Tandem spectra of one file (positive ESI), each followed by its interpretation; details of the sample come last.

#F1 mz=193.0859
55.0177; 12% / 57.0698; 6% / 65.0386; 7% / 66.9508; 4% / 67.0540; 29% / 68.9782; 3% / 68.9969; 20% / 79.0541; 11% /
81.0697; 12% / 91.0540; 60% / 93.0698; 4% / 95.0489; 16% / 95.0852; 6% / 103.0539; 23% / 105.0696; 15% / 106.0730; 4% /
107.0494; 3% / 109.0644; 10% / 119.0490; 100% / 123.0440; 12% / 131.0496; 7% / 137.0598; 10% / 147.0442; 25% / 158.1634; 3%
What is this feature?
Likely formula C11H12O3 ([M+H]+, ion C11H13O3+). Confidence 0.70. Retention time: 708 s.
Assigned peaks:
147.0442 = C9H7O2+ loss of C2H6O
137.0598 = C8H9O2+ loss of C3H4O
131.0496 = C9H7O+ loss of C2H6O2
123.0440 = C7H7O2+ loss of C4H6O
119.0490 = C8H7O+ loss of C3H6O2
109.0644 = C7H9O+ loss of C4H4O2
105.0696 = C8H9+ loss of C3H4O3
103.0539 = C8H7+ loss of C3H6O3
95.0852 = C7H11+ loss of C4H2O3
95.0489 = C6H7O+ loss of C5H6O2
91.0540 = C7H7+
81.0697 = C6H9+
79.0541 = C6H7+
68.9969 = C3HO2+
67.0540 = C5H7+
65.0386 = C5H5+
57.0698 = C4H9+
55.0177 = C3H3O+

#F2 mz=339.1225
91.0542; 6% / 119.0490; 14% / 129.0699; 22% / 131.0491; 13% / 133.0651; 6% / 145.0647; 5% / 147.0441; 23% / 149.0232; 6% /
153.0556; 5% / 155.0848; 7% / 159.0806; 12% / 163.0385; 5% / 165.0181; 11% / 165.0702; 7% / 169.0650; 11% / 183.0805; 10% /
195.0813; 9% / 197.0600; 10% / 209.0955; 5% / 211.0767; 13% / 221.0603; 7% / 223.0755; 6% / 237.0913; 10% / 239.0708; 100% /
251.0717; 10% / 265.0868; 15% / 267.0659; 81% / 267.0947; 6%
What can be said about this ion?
Likely formula C20H18O5 ([M+H]+, ion C20H19O5+). Retention time: 712 s.

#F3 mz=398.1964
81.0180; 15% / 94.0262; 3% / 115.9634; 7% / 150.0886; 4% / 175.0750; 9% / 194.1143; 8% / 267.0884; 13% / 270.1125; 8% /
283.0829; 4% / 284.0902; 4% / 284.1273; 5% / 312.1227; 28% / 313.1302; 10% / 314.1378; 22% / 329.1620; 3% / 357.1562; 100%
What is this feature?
Ion formula probably C23H28NO5+. Confidence 0.52. Retention time: 711 s.
Possible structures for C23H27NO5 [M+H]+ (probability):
Octaverine, CCOc1cc(-c2nccc3cc(OC)c(OC)cc23)cc(OCC)c1OCC (0.29)
none of these (0.71)
Assigned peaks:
357.1562 = C20H23NO5+•
314.1378 = C18H20NO4+ loss of C5H8O
313.1302 = C18H19NO4+•
312.1227 = C18H18NO4+ loss of C5H10O
284.1273 = C17H18NO3+
270.1125 = C16H16NO3+
267.0884 = C16H13NO3+•
175.0750 = C11H11O2+
81.0180 = CH5O4+

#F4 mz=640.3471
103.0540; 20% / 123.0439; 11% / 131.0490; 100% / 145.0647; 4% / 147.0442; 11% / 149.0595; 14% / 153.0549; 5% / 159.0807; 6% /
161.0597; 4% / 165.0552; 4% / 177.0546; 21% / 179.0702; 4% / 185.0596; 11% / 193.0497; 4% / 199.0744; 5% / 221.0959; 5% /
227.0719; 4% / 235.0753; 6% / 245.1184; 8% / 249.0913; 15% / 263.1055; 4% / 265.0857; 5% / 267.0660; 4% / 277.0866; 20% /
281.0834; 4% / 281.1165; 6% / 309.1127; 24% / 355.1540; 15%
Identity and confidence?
By mass alone: 123.0439 C7H7O2+, 103.0540 C8H7+. No confident formula. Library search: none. Retention time: 703 s.

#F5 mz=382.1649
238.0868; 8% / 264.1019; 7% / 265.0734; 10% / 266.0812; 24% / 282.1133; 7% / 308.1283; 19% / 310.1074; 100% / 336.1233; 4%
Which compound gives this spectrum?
Likely formula C22H23NO5 ([M+H]+, ion C22H24NO5+). Confidence 0.74. Retention time: 721 s.
Assigned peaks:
310.1074 = C18H16NO4+ loss of C4H8O
308.1283 = C19H18NO3+ loss of C3H6O2
266.0812 = C16H12NO3+
265.0734 = C16H11NO3+•
264.1019 = C17H14NO2+

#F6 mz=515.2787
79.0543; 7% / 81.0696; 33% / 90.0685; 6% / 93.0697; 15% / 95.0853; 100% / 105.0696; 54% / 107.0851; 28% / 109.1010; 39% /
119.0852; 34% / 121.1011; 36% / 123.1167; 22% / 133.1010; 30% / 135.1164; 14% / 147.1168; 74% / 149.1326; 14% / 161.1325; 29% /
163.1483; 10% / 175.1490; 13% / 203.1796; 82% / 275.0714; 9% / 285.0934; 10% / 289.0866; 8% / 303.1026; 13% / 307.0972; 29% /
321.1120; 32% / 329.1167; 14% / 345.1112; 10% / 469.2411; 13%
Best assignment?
Candidate ion formulas, none certain: C33H39O5+ 0.79. If C33H39O5+: peaks explained: 345.1112 C22H17O4+, 329.1167 C22H17O3+, 321.1120 C20H17O4+, 203.1796 C15H23+, 163.1483 C12H19+, 161.1325 C12H17+, 149.1326 C11H17+, 147.1168 C11H15+, 135.1164 C10H15+, 133.1010 C10H13+, 123.1167 C9H15+, 121.1011 C9H13+, 119.0852 C9H11+, 109.1010 C8H13+, 107.0851 C8H11+, 105.0696 C8H9+, 95.0853 C7H11+, 93.0697 C7H9+, 81.0696 C6H9+, 79.0543 C6H7+. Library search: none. Retention time: 712 s.

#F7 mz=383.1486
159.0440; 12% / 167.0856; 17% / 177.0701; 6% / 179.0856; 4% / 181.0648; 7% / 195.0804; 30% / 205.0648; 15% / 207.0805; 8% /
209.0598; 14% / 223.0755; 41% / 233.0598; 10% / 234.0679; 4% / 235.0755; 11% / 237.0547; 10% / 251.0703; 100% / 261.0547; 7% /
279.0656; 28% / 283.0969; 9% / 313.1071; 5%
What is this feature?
Likely formula C22H22O6 ([M+H]+, ion C22H23O6+). Confidence 0.83. Retention time: 713 s.
Assigned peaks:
313.1071 = C18H17O5+ loss of C4H6O
251.0703 = C16H11O3+
237.0547 = C15H9O3+
235.0755 = C16H11O2+
233.0598 = C16H9O2+
223.0755 = C15H11O2+
209.0598 = C14H9O2+
207.0805 = C15H11O+
205.0648 = C15H9O+
195.0804 = C14H11O+
181.0648 = C13H9O+
177.0701 = C14H9+
167.0856 = C13H11+
159.0440 = C10H7O2+

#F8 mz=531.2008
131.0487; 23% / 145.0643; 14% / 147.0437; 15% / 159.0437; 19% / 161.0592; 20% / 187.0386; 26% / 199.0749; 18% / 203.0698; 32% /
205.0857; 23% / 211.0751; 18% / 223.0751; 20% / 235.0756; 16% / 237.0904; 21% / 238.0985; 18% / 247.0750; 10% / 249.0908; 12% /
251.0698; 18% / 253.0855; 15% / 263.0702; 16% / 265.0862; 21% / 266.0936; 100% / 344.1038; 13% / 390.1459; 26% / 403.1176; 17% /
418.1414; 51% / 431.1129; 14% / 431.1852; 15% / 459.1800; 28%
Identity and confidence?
Candidate ion formulas, none certain: C31H31O8+ 0.75. If C31H31O8+: main product ions: 459.1800 C28H27O6+, 431.1852 C27H27O5+, 431.1129 C25H19O7+, 403.1176 C24H19O6+, 265.0862 C17H13O3+, 263.0702 C17H11O3+, 253.0855 C16H13O3+, 251.0698 C16H11O3+, 249.0908 C17H13O2+, 247.0750 C17H11O2+, 237.0904 C16H13O2+, 235.0756 C16H11O2+, 223.0751 C15H11O2+, 211.0751 C14H11O2+, 205.0857 C12H13O3+, 203.0698 C12H11O3+, 199.0749 C13H11O2+, 187.0386 C11H7O3+, 161.0592 C10H9O2+, 159.0437 C10H7O2+, 147.0437 C9H7O2+, 145.0643 C10H9O+, 131.0487 C9H7O+. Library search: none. Retention time: 705 s.

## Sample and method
Source: Piper
MS platform: Orbitrap ID-X
Preparation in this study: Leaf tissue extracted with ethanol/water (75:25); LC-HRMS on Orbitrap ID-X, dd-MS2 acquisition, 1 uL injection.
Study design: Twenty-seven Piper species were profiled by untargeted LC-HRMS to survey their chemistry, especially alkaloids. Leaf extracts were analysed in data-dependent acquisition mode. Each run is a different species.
Sample metadata: material: leaf; method: LC-HRMS Orbitrap ID-X, dd-MS2, 1 uL injection; extract: ethanol/water 75:25
Data set: Piper Plants LC-HRMS Screening
